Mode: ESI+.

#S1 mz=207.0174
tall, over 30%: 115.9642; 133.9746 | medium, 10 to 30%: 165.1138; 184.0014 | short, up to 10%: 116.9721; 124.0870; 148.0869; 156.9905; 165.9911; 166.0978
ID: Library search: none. Formula: undetermined. tR 8.9 min.

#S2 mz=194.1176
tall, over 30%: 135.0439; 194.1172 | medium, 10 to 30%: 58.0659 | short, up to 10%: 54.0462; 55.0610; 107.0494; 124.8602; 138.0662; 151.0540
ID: [M]+ of C11H16NO2; best candidate, uncertain: (4-carboxyphenyl)methyl-trimethylazanium, C[N+](C)(C)Cc1ccc(C(=O)O)cc1. tR 9.1 min.
Structure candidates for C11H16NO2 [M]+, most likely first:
- 56% (4-carboxyphenyl)methyl-trimethylazanium, C[N+](C)(C)Cc1ccc(C(=O)O)cc1
- 6% (3-carboxyphenyl)methyl-trimethylazanium, C[N+](C)(C)Cc1cccc(C(=O)O)c1
- 38% other
Assigned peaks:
- m/z 194.1172 C11H16NO2+ (precursor)
- m/z 135.0439 C8H7O2+ loss of C3H9N
- m/z 107.0494 C7H7O+ loss of C4H9NO
- m/z 58.0659 C3H8N+

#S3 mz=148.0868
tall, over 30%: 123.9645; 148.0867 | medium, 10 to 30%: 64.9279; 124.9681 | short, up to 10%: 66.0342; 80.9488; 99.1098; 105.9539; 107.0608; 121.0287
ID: Ion formula probably C8H10N3+. tR 9.1 min.

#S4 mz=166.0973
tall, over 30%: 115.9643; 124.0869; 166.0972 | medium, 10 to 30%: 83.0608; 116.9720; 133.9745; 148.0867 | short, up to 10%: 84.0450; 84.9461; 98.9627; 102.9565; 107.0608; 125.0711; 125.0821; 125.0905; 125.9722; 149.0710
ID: Ion formula C8H12N3O+; adduct and structure open. This scan alone may not settle the call. tR 9.2 min.

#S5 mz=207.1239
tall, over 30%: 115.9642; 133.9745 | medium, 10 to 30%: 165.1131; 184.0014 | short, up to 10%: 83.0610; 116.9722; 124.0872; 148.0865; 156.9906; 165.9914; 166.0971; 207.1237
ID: Ion formula C10H15N4O+; adduct and structure open. This scan alone may not settle the call. Much of the strong signal is not assigned to this ion. tR 9.3 min.

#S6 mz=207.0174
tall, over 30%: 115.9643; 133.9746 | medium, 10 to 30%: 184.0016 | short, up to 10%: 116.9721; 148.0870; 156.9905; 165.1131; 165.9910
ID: Reads as inorganic or metal-containing ion. This scan alone may not settle the call. tR 9.5 min.

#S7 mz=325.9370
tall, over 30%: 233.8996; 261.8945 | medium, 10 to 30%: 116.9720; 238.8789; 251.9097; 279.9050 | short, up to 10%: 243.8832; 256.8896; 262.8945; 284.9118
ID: Reads as inorganic or metal-containing ion. tR 9.6 min.

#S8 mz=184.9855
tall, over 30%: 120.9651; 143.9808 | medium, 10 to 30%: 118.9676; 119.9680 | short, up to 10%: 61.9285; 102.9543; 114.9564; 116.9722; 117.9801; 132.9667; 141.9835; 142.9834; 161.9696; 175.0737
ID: Reads as inorganic or metal-containing ion. tR 9.6 min.

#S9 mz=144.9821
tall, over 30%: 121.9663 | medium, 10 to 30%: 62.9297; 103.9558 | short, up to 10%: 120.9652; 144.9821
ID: Reads as inorganic or metal-containing ion. tR 10.7 min.

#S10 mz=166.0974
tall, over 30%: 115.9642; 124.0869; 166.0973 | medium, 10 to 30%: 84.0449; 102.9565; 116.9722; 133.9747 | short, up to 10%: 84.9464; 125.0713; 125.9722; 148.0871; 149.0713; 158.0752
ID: Likely formula C8H11N3O ([M+H]+, ion C8H12N3O+). This scan alone may not settle the call. tR 11.7 min.
Structure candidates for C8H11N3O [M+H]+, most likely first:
- 6% N-(4,6-dimethylpyrimidin-2-yl)acetamide, CC(=O)Nc1nc(C)cc(C)n1
- 3% N-(2,6-dimethylpyrimidin-4-yl)acetamide, CC(=O)Nc1cc(C)nc(C)n1 (in silico)
- 3% 1-(4,6-dimethyl-1,3,5-triazin-2-yl)propan-2-one, CC(=O)Cc1nc(C)nc(C)n1
- 88% other
Assigned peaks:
- m/z 166.0973 C8H12N3O+ (precursor)
- m/z 149.0713 C8H9N2O+ loss of NH3
- m/z 148.0871 C8H10N3+ loss of H2O
- m/z 125.0713 C6H9N2O+ loss of C2H3N
- m/z 124.0869 C6H10N3+ loss of C2H2O
- m/z 84.0449 C4H6NO+ loss of C4H6N2

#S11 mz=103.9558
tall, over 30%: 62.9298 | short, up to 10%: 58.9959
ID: Reads as inorganic or metal-containing ion. This scan alone may not settle the call. tR 11.7 min.

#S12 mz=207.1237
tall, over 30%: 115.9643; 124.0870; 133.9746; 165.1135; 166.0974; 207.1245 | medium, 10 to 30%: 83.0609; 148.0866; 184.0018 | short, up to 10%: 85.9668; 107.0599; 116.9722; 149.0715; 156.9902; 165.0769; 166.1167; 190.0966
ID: Ion formula C10H15N4O+; adduct and structure open. tR 11.7 min.
Assigned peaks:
- m/z 207.1245 C10H15N4O+ (precursor)
- m/z 166.0974 C8H12N3O+ loss of C2H3N
- m/z 165.1135 C8H13N4+ loss of C2H2O
- m/z 165.0769 C7H9N4O+ loss of C3H6
- m/z 149.0715 C8H9N2O+ loss of C2H6N2
- m/z 148.0866 C8H10N3+ loss of C2H5NO
- m/z 124.0870 C6H10N3+ loss of C4H5NO
- m/z 107.0599 C6H7N2+
- m/z 83.0609 C4H7N2+

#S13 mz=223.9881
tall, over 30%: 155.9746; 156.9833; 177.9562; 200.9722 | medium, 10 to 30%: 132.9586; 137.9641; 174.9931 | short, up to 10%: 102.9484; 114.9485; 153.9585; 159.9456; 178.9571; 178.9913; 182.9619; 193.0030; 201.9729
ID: Reads as inorganic or metal-containing ion. tR 11.8 min.

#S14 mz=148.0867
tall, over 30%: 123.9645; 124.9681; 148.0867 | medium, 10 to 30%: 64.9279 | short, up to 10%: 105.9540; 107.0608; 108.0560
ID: Ion formula probably C8H10N3+. Much of the strong signal is not assigned to this ion. tR 11.8 min.

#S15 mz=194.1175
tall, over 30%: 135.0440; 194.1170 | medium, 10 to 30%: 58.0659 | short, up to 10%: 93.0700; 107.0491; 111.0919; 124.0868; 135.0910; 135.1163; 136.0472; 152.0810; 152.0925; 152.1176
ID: [M]+ of C11H16NO2; best candidate, uncertain: (4-carboxyphenyl)methyl-trimethylazanium, C[N+](C)(C)Cc1ccc(C(=O)O)cc1. tR 11.8 min.
Structure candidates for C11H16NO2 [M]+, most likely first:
- 54% (4-carboxyphenyl)methyl-trimethylazanium, C[N+](C)(C)Cc1ccc(C(=O)O)cc1
- 6% (3-carboxyphenyl)methyl-trimethylazanium, C[N+](C)(C)Cc1cccc(C(=O)O)c1
- 40% other
Assigned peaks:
- m/z 194.1170 C11H16NO2+ (precursor)
- m/z 135.1163 C10H15+ loss of CHNO2
- m/z 135.0440 C8H7O2+ loss of C3H9N
- m/z 107.0491 C7H7O+ loss of C4H9NO
- m/z 58.0659 C3H8N+

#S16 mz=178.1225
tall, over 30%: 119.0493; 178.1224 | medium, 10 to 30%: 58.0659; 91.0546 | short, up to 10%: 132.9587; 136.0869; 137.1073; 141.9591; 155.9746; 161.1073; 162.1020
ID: Likely formula C11H16NO ([M]+, ion C11H16NO+). tR 11.8 min.
Structure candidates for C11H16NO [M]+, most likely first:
- 15% trimethyl(phenacyl)azanium, C[N+](C)(C)CC(=O)c1ccccc1
- 13% (2-formylphenyl)methyl-trimethylazanium, C[N+](C)(C)Cc1ccccc1C=O
- 4% (4-formylphenyl)methyl-trimethylazanium, C[N+](C)(C)Cc1ccc(C=O)cc1
- 68% other
Assigned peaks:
- m/z 178.1224 C11H16NO+ (precursor)
- m/z 119.0493 C8H7O+ loss of C3H9N
- m/z 91.0546 C7H7+ loss of C4H9NO
- m/z 58.0659 C3H8N+

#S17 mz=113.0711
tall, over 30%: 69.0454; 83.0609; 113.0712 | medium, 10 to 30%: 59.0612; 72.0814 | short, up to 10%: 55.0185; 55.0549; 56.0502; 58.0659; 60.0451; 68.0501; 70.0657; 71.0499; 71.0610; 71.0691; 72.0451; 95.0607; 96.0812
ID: Likely formula C5H8N2O ([M+H]+, ion C5H9N2O+). tR 11.8 min.
Structure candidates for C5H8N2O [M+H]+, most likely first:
- 17% OCCn1ccnc1
- 83% other
Assigned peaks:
- m/z 113.0712 C5H9N2O+ (precursor)
- m/z 95.0607 C5H7N2+ loss of H2O
- m/z 83.0609 C4H7N2+ loss of CH2O
- m/z 72.0451 C3H6NO+ loss of C2H3N
- m/z 71.0610 C3H7N2+ loss of C2H2O
- m/z 70.0657 C4H8N+ loss of HNCO
- m/z 69.0454 C3H5N2+ loss of C2H4O
- m/z 68.0501 C4H6N+ loss of CH3NO
- m/z 60.0451 C2H6NO+ loss of C3H3N
- m/z 59.0612 C2H7N2+ loss of C3H2O
- m/z 58.0659 C3H8N+ loss of C2HNO
- m/z 56.0502 C3H6N+ loss of C2H3NO
- m/z 55.0549 C4H7+ loss of CH2N2O
- m/z 55.0185 C3H3O+ loss of C2H6N2

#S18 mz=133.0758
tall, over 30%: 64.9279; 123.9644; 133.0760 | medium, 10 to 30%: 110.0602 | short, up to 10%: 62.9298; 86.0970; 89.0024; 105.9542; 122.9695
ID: Ion formula probably C8H9N2+. May be an in-source fragment. Much of the strong signal is not assigned to this ion. tR 11.8 min.

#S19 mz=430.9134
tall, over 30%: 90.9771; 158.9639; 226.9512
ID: Likely salt cluster ion: C6H6O12Na7+. tR 11.8 min.

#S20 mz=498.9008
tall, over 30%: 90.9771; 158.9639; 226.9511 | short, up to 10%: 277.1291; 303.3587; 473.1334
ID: Likely salt cluster ion: C7H3O10F6Na6+. tR 11.8 min.

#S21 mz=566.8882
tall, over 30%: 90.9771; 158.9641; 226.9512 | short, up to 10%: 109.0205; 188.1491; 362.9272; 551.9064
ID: Reads as inorganic or metal-containing ion. tR 11.8 min.

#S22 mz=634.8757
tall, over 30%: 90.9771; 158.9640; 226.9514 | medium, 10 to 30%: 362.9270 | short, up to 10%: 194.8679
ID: Reads as inorganic or metal-containing ion. tR 11.8 min.

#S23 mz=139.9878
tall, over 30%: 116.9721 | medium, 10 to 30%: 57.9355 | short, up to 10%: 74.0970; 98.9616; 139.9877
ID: Reads as inorganic or metal-containing ion. This scan alone may not settle the call. tR 11.9 min.

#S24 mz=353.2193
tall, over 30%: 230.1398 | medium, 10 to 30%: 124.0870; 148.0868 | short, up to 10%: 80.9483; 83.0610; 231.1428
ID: Ion formula probably C18H25N8+. This ion alone may not settle the call. tR 11.9 min.
Assigned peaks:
- m/z 230.1398 C12H16N5+
- m/z 148.0868 C8H10N3+
- m/z 124.0870 C6H10N3+
- m/z 83.0610 C4H7N2+

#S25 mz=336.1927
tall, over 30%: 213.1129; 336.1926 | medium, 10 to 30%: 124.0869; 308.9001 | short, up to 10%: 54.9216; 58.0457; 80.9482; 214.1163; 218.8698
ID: Likely formula C18H21N7 ([M+H]+, ion C18H22N7+). This scan alone may not settle the call. tR 11.9 min.
Assigned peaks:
- m/z 336.1926 C18H22N7+ (precursor)
- m/z 213.1129 C12H13N4+
- m/z 124.0869 C6H10N3+

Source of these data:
MS platform: Q Exactive
Sample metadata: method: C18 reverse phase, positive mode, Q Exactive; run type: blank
Project: ONR Primary - Stool and Plasma
Accession: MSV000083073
